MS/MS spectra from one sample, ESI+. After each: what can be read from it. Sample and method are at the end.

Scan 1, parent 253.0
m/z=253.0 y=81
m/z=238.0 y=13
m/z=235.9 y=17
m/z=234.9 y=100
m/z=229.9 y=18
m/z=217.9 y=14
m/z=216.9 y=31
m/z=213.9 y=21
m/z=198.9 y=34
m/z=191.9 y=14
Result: Reads as inorganic or metal-containing ion. (p = 0.65). Retention 49.8 min.

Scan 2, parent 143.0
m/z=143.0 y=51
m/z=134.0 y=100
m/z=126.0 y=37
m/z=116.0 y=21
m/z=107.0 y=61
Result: Reads as inorganic or metal-containing ion. (p = 0.65). Retention 49.6 min.

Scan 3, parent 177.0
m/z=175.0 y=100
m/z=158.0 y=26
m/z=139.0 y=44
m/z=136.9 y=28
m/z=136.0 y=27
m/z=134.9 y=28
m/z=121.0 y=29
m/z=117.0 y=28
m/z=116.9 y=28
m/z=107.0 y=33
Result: Reads as inorganic or metal-containing ion. (p = 0.65). Retention 48.9 min.

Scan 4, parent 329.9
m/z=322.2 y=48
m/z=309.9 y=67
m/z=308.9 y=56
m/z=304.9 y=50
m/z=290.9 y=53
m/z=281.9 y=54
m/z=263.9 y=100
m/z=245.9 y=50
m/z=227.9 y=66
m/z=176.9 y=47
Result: Reads as inorganic or metal-containing ion. (p = 0.65). Retention 49.3 min.

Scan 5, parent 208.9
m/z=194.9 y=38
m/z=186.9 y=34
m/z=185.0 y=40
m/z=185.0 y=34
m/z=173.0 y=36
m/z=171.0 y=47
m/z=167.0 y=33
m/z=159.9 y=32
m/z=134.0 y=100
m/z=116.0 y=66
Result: Reads as inorganic or metal-containing ion. (p = 0.65). Retention 49.4 min.

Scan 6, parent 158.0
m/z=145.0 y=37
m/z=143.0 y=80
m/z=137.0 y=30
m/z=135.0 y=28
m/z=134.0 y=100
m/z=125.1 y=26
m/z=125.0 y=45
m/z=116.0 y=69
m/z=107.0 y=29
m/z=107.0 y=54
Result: Reads as inorganic or metal-containing ion. (p = 0.80). Retention 49.0 min.

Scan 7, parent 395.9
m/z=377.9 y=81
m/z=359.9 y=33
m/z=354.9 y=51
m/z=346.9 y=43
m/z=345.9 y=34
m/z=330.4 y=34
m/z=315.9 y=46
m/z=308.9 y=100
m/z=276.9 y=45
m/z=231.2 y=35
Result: Reads as inorganic or metal-containing ion. (p = 0.65). Retention 49.3 min.

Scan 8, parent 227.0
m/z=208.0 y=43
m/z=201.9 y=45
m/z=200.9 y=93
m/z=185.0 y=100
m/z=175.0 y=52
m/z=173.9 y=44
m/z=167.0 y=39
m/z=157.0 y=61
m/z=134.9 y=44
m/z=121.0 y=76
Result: Reads as inorganic or metal-containing ion. (p = 0.65). Retention 48.9 min.

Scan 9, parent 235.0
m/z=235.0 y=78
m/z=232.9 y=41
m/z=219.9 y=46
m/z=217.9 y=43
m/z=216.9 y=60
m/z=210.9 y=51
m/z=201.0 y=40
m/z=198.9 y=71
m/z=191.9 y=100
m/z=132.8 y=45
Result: Reads as inorganic or metal-containing ion. (p = 0.65). Retention 49.5 min.

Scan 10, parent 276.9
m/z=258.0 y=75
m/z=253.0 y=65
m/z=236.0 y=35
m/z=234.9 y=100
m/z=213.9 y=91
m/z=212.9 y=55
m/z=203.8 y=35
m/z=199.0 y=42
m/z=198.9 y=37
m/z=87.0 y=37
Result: Reads as inorganic or metal-containing ion. (p = 0.65). Retention 49.7 min.

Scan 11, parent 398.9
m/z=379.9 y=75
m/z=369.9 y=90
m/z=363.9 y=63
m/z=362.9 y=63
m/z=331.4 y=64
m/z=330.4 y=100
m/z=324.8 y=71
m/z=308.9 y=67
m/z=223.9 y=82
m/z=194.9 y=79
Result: Reads as inorganic or metal-containing ion. (p = 0.65). Retention 49.5 min.

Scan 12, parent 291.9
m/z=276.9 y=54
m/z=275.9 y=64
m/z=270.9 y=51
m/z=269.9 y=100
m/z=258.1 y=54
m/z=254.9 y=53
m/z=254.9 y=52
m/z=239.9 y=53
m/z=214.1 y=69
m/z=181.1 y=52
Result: Reads as inorganic or metal-containing ion. (p = 0.65). Retention 49.3 min.

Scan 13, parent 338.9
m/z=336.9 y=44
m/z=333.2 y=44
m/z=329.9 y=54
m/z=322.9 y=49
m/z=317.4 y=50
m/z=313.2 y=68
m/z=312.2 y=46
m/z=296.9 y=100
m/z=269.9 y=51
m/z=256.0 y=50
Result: Reads as inorganic or metal-containing ion. (p = 0.65). Retention 48.9 min.

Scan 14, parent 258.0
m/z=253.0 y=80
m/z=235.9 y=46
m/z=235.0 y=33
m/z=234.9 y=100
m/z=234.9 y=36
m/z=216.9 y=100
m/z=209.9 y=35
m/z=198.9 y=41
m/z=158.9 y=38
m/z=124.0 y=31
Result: Reads as inorganic or metal-containing ion. (p = 0.65). Retention 49.2 min.

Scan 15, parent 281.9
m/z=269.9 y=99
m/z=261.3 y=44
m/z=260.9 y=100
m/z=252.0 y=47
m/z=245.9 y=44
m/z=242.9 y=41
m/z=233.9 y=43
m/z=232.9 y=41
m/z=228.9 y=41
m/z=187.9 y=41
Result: Reads as inorganic or metal-containing ion. (p = 0.65). Retention 48.8 min.

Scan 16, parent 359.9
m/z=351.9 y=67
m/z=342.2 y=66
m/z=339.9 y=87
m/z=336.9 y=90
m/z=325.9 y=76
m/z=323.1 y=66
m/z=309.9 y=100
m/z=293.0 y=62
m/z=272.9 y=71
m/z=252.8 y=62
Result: Reads as inorganic or metal-containing ion. (p = 0.65). Retention 48.8 min.

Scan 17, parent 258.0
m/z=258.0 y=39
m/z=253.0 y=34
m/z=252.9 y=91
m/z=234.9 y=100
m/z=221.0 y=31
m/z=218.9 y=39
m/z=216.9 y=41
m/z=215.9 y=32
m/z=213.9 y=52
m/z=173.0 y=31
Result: Reads as inorganic or metal-containing ion. (p = 0.65). Retention 49.7 min.

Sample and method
Instrument: maXis
Run details: material: plant feed; dose: 2 mg per 100 uL; run type: medium control
Data set: Autism MIA mouse model 20140808
Tags: proteomics
